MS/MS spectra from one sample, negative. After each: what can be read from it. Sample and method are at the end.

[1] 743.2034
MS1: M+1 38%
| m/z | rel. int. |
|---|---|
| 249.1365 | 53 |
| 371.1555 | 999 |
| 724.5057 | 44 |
Ion formula probably C32H39O20-. Observed at 41.2 min. CE 35.

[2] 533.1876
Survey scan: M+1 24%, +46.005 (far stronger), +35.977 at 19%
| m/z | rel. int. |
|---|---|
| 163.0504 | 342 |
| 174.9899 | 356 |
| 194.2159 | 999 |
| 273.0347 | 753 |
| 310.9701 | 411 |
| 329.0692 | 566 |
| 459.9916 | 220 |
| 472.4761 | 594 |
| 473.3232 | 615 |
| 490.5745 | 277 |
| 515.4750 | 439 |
Ion formula probably C23H33O14-. This ion alone may not settle the call. Much of the strong signal is not assigned to this ion. Observed at 41.2 min. CE 35.

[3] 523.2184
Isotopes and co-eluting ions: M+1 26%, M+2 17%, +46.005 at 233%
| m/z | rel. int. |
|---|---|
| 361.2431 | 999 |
Ion formula probably C26H35O11-. This ion alone may not settle the call. Much of the strong signal is not assigned to this ion. Observed at 41.3 min. CE 35.

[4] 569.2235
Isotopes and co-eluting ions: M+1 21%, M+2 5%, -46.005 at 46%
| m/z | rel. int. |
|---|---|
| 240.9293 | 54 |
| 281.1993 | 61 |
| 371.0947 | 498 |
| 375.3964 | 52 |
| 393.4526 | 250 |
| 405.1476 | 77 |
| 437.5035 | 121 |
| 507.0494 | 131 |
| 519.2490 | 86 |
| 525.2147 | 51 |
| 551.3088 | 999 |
Ion formula probably C27H37O13-. A better scan would help confirm this. Much of the strong signal is not assigned to this ion. Observed at 41.3 min. CE 35.

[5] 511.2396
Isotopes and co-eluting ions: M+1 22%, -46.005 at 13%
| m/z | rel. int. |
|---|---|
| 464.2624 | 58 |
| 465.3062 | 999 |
Ion formula probably C22H39O13-. A better scan would help confirm this. Much of the strong signal is not assigned to this ion. Observed at 41.4 min. CE 35.

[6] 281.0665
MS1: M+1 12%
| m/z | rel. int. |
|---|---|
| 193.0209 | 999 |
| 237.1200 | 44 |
Ion formula probably C13H13O7-. A better scan would help confirm this. Much of the strong signal is not assigned to this ion. Observed at 41.4 min. CE 35.

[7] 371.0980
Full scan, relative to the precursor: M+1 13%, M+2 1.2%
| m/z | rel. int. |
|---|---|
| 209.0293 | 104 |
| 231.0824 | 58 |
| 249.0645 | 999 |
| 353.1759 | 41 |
Ion formula C16H19O10-; adduct and structure open. A better scan would help confirm this. Much of the strong signal is not assigned to this ion. Observed at 41.4 min. CE 35.

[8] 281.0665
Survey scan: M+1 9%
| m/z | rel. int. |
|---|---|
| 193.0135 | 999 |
Ion formula probably C13H13O7-. Observed at 41.4 min. CE 35.

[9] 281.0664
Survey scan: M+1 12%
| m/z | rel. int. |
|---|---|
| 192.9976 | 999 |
Ion formula probably C13H13O7-. A better scan would help confirm this. Much of the strong signal is not assigned to this ion. Observed at 41.5 min. CE 35.

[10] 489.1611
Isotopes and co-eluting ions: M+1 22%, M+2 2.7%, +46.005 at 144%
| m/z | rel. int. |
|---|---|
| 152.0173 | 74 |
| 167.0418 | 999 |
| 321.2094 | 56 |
Ion formula probably C21H29O13-. A better scan would help confirm this. Observed at 41.5 min. CE 35.

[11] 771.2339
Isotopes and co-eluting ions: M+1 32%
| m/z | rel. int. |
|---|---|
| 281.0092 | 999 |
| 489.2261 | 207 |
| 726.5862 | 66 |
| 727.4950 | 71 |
Ion formula probably C34H43O20-. Observed at 41.5 min. CE 35.

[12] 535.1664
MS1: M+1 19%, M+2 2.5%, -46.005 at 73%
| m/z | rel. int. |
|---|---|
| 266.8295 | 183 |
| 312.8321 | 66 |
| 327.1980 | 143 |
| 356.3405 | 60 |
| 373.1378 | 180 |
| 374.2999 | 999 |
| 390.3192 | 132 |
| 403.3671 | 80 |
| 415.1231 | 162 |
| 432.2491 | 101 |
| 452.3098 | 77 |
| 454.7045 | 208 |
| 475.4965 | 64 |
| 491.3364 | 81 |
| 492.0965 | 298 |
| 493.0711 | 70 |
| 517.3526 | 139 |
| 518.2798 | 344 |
Ion formula probably C22H31O15-. Much of the strong signal is not assigned to this ion. Observed at 41.5 min. CE 35.

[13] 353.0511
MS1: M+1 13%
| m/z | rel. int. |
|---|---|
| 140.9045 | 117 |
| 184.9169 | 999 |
Likely inorganic or metal-containing ion. Observed at 41.6 min. CE 35.

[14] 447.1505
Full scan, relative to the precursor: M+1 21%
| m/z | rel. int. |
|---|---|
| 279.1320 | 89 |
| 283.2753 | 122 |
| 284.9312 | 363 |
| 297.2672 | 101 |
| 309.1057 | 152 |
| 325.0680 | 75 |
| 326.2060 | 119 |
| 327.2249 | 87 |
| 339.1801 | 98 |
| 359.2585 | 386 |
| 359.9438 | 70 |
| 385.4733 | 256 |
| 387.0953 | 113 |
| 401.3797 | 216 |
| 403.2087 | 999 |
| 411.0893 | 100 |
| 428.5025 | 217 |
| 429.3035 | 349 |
Ion formula probably C19H27O12-. Much of the strong signal is not assigned to this ion. Observed at 41.7 min. CE 35.

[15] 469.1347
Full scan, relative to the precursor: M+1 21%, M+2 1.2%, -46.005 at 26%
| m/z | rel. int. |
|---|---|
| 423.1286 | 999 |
Mass differences fit CH2O2 to 423.1286. Ion formula probably C21H25O12-. Observed at 41.7 min. CE 35.

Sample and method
Listed for the study as a whole: Petroselinum crispum, blank sample
Instrument: LTQ-FT (Thermo Fisher Scientific)
Run details: treatment: cultivation shelf grown; tissue: root; organism: Petroselinum crispum; cultivar: Paramount
Title: LC-MS analysis of parsley
